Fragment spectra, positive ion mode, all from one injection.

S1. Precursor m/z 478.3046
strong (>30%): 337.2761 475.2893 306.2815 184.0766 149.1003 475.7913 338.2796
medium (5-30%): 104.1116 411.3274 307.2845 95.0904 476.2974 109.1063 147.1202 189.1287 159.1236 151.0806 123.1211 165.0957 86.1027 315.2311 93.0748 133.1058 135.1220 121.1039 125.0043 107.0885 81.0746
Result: Not annotated. Elutes at 387 s.

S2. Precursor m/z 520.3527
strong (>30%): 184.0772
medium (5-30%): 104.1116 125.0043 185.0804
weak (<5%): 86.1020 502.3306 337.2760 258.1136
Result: Formula candidates: C30H51NO4P+ (65% of fragment height). The first would be C30H50NO4P as [M+H]+. Elutes at 391 s.

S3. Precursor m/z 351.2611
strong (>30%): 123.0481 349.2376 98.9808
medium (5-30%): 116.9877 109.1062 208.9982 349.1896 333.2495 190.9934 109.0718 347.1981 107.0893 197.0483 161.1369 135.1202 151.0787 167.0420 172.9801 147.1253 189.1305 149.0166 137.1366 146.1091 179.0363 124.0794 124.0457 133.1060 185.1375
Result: Precursor loses H2O to 333.2495. Elutes at 400 s.

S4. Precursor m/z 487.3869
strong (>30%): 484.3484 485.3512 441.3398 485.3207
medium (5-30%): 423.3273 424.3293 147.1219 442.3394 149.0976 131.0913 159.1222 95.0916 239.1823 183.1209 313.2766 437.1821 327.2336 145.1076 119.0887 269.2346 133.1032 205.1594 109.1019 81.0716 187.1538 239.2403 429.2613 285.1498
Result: No annotation. Elutes at 404 s.

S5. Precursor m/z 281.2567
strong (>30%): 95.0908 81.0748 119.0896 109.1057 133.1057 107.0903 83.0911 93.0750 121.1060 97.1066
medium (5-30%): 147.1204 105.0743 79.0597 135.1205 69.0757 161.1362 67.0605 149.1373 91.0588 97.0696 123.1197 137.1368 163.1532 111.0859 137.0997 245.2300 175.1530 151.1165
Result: No annotation. Elutes at 411 s.

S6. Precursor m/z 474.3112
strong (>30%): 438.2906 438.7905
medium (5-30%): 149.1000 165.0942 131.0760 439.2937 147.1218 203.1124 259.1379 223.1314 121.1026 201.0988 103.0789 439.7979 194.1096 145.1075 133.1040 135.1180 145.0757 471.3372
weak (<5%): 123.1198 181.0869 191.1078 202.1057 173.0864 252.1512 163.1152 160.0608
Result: Precursor loses 2 H2O to 438.2906. Elutes at 431 s.

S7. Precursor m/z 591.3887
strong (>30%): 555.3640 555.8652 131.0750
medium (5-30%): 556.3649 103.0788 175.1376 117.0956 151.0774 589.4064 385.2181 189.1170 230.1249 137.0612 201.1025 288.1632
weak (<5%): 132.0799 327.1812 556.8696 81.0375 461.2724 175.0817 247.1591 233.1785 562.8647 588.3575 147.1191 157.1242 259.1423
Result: Tentative composition C34H55O8+. A better scan would help confirm this. Elutes at 438 s.

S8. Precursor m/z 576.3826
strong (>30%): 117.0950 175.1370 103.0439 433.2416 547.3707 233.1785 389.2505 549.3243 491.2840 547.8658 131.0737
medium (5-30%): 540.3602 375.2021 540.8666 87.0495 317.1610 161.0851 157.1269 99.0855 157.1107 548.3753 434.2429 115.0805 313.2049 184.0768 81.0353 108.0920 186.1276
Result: Precursor loses 2 H2O to 540.3602. Elutes at 457 s.

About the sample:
Source: Mus musculus
Mass spectrometer: impact
Preparation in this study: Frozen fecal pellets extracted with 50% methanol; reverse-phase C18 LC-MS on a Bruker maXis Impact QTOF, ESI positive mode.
Extract: 50% methanol
Latitude and longitude as deposited: 32.84 N, 117.26 W
Infection phase: post
Method: LC-MS C18 positive ESI, maXis Impact
Time: day 21 post-infection
Material: feces
Health: healthy
Treatment: uninfected control
